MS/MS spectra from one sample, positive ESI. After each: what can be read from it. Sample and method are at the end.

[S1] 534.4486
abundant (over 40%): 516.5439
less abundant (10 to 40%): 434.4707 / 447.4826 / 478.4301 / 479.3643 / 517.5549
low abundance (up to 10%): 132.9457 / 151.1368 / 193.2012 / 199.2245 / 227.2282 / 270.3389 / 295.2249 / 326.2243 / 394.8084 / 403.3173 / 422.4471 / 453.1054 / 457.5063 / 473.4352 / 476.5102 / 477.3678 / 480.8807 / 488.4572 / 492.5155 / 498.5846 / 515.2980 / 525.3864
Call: Ion formula probably C33H60NO4+. A better scan would help confirm this. Much of the strong signal is not assigned to this ion. Retention time: 2711 s.

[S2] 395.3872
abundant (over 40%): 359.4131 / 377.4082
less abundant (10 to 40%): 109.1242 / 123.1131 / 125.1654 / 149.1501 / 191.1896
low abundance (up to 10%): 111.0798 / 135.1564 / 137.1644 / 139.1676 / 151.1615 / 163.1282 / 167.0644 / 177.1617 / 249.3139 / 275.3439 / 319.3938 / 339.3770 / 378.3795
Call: The ion is C26H51O2+. A better scan would help confirm this. Much of the strong signal is not assigned to this ion. Retention time: 2728 s.

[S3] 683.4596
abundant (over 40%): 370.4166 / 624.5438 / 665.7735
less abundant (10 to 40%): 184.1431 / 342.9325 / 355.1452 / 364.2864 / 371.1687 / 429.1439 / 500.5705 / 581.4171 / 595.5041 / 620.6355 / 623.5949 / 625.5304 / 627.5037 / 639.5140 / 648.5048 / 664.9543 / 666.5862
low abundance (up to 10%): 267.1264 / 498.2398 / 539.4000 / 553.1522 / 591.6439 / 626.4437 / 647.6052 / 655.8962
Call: The ion is C40H63N2O7+. Another ion of the same compound would help confirm this. Much of the strong signal is not assigned to this ion. Retention time: 2671 s.

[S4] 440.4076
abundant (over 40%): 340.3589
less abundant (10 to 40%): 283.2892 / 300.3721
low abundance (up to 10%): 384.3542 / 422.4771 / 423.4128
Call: The ion is C27H54NO3+. A better scan would help confirm this. Retention time: 2740 s.

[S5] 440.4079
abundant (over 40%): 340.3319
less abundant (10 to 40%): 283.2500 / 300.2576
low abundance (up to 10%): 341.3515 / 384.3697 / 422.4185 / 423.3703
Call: C27H54NO3+; most likely C27H53NO3 as [M+H]+. No structure assigned. A better scan would help confirm this. Retention time: 2679 s.
Possible structures for C27H53NO3 [M+H]+ (probability): CCCCCCCCCCCCCCCC(=O)OCCN1C(C)(C)CC(O)CC1(C)C (in silico), p=18%; not listed, p=82%

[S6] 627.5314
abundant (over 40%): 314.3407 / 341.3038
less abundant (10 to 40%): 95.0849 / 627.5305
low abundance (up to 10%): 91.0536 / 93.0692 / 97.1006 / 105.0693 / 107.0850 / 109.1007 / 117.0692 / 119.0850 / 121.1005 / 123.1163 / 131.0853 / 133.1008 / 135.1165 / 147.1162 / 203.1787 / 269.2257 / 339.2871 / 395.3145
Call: The ion is C41H71O4+. Much of the strong signal is not assigned to this ion. Retention time: 2737 s.

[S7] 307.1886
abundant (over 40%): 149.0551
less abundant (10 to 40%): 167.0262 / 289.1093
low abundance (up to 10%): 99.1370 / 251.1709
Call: The ion is C18H27O4+. A better scan would help confirm this. Much of the strong signal is not assigned to this ion. Retention time: 2708 s.

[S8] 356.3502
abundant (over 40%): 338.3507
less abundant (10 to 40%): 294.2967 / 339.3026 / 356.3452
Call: Ion formula probably C22H46NO2+. Much of the strong signal is not assigned to this ion. Retention time: 2744 s.

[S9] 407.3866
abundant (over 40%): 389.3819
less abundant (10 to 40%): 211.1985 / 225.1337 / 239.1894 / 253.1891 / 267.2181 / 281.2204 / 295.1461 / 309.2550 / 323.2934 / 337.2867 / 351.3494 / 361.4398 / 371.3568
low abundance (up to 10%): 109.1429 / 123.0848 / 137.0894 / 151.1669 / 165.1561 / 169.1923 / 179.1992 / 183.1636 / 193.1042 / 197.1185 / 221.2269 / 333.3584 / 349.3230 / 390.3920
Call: The ion is C27H51O2+. A better scan would help confirm this. Much of the strong signal is not assigned to this ion. Retention time: 2734 s.

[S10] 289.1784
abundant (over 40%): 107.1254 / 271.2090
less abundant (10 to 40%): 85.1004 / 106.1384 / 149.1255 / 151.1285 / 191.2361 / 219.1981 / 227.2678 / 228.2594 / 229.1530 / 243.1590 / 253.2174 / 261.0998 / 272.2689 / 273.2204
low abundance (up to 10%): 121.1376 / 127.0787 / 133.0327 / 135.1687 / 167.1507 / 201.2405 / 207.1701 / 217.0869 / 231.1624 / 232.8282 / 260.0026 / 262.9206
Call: Ion formula probably C18H25O3+. A better scan would help confirm this. Much of the strong signal is not assigned to this ion. Retention time: 2718 s.

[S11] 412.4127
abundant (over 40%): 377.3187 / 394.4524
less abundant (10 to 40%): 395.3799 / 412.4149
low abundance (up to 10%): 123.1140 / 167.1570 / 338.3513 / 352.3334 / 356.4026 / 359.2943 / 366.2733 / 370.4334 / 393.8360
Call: Ion formula probably C26H54NO2+. A better scan would help confirm this. Much of the strong signal is not assigned to this ion. Retention time: 2747 s.

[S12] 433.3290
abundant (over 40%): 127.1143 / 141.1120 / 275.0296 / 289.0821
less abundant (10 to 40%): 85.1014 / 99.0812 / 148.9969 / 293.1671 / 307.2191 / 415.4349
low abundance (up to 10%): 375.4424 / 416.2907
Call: Ion formula probably C27H45O4+. Much of the strong signal is not assigned to this ion. Retention time: 2733 s.

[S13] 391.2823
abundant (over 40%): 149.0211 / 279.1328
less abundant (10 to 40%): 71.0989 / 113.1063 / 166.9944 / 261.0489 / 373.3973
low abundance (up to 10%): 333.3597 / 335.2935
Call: Ion formula probably C24H39O4+. Much of the strong signal is not assigned to this ion. Retention time: 2714 s.

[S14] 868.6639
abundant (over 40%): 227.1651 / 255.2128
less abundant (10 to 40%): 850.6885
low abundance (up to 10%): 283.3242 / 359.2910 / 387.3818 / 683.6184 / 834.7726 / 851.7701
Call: Ion formula probably C46H94NO13+. A better scan would help confirm this. Retention time: 2677 s.

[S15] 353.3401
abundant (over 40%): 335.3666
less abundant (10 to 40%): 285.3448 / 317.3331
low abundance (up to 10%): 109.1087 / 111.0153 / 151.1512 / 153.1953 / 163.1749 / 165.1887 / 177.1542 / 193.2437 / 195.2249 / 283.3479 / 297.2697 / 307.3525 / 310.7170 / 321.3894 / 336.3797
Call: The ion is C23H45O2+. A better scan would help confirm this. Retention time: 2680 s.

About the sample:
Source: Homo sapiens
Instrument: LTQ Orbitrap Velos
Method: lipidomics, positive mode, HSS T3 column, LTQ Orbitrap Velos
Extract: MPLEx chloroform phase (lipids)
Time: 24 h
Material: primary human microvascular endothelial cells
Treatment: icMERS-CoV infection
Dataset: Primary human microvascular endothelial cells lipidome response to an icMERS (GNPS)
Keywords: omics, lipidomics, MERS-CoV
